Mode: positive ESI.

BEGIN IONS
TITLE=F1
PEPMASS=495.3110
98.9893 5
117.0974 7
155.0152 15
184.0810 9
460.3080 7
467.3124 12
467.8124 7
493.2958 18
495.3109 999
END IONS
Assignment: Tentative composition C26H43N2O7+. A better scan would help confirm this. Eluted at 431 s.

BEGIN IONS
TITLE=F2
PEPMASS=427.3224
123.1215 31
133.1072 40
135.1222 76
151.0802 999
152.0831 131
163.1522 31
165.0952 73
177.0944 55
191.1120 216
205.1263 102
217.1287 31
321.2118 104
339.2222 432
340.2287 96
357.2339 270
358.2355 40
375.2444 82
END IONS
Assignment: Likely formula C28H42O3 ([M+H]+, ion C28H43O3+). Some main peaks are unassigned, so the spectrum may be mixed. Eluted at 435 s.

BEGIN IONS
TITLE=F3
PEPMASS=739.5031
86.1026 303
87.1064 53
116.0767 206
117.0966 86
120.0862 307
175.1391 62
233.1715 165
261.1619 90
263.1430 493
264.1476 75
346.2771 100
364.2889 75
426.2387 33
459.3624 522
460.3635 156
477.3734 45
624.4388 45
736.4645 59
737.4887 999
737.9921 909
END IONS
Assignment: The ion is C42H67N4O7+. A better scan would help confirm this. Eluted at 473 s.

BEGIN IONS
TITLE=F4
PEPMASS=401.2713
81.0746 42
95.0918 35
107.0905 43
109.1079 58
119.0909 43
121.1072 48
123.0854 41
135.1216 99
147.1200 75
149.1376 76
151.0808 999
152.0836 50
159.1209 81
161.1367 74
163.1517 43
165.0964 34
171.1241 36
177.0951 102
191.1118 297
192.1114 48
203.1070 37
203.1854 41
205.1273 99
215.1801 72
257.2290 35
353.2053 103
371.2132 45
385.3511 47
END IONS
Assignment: Tentative composition C25H37O4+. Some main peaks are unassigned, so the spectrum may be mixed. Eluted at 430 s.

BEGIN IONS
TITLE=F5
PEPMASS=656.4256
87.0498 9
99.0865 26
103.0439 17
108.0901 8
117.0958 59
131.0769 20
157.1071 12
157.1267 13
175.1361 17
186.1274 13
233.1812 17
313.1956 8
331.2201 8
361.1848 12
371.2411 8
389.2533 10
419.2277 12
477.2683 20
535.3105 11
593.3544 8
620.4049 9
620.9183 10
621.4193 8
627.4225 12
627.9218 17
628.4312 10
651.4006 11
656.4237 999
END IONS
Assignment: Losses from the precursor: CO to 628.4312, 2 H2O to 620.4049. Eluted at 476 s.

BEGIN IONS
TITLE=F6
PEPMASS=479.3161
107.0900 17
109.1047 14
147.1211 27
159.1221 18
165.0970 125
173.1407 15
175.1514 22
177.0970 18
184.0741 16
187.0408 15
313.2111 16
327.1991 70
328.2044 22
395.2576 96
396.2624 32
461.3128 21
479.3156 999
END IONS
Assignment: Likely formula C29H44O4 ([M+Na]+, ion C29H44NaO4+). Eluted at 457 s.

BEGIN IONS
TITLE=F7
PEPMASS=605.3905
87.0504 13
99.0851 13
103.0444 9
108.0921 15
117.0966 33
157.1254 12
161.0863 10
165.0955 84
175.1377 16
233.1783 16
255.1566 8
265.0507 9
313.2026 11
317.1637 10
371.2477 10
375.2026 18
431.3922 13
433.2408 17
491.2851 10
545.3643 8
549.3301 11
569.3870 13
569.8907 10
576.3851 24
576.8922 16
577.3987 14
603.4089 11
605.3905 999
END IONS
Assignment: Losses from the precursor: CO to 577.3987, C4H8 to 549.3301. Eluted at 466 s.

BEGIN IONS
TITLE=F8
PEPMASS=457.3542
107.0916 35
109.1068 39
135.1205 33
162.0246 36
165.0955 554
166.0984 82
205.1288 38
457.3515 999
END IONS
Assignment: Tentative composition C26H49O6+. A better scan would help confirm this. Eluted at 482 s.

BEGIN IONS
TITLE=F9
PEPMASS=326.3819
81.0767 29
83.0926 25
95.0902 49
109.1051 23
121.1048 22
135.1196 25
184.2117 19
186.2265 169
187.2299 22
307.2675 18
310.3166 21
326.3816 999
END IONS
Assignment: Tentative composition C22H48N+. A better scan would help confirm this. Eluted at 446 s.

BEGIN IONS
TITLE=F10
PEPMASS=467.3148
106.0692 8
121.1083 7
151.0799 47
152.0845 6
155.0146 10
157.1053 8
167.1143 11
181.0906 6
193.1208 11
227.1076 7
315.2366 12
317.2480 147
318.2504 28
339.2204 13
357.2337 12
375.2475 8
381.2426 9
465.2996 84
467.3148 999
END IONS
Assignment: Tentative composition C28H44NaO4+. A better scan would help confirm this. Eluted at 435 s.

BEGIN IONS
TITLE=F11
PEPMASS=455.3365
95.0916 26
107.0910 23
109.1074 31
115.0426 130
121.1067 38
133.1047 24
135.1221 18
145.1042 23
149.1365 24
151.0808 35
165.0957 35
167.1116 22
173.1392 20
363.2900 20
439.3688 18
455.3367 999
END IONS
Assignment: Tentative composition C24H48NaO6+. Eluted at 439 s.

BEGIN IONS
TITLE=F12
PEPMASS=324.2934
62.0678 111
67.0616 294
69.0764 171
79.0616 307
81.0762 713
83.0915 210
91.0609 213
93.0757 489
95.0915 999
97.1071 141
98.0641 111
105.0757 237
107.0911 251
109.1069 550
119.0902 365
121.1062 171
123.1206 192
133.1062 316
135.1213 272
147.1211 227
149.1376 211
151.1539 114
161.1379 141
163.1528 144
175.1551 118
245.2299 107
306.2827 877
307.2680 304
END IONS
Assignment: Tentative composition C20H38NO2+. A better scan would help confirm this. Some main peaks are unassigned, so the spectrum may be mixed. Eluted at 436 s.

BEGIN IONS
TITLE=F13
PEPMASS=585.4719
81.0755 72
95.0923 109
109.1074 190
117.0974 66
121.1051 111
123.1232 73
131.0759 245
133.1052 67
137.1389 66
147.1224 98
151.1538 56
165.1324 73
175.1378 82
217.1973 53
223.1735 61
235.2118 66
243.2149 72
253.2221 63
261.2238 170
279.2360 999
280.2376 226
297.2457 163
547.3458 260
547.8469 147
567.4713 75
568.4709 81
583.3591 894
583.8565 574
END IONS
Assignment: Tentative composition C34H65O7+. A better scan would help confirm this. Some main peaks are unassigned, so the spectrum may be mixed. Eluted at 450 s.

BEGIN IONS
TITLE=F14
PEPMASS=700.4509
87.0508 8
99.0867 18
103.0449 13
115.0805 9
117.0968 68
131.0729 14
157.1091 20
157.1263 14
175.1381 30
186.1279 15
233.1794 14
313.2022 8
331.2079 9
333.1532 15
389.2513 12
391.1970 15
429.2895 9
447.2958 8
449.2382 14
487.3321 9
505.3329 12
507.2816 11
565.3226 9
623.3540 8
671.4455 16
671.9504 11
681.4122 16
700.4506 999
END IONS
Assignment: Not annotated. Eluted at 475 s.

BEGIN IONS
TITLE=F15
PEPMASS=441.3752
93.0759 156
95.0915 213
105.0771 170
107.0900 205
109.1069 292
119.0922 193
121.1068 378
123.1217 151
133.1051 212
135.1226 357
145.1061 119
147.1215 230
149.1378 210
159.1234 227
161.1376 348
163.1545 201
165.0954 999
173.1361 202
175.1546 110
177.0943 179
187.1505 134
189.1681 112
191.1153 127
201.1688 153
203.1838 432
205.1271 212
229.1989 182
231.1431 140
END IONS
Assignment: Tentative composition C30H49O2+. Some main peaks are unassigned, so the spectrum may be mixed. Eluted at 457 s.

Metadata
Source: Mus musculus
Acquired on: impact
Preparation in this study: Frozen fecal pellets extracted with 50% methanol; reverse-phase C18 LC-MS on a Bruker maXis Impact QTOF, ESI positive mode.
Extract: 50% methanol
Time: day 7 post-infection
Infection phase: post
Latitude and longitude as deposited: 32.84 N, 117.26 W
Treatment: Trypanosoma cruzi infection (CL+Luc)
Material: feces
Health: Chagas disease (infected)
Method: LC-MS C18 positive ESI, maXis Impact
Keywords: Chagas, fecal, Trypanosoma cruzi
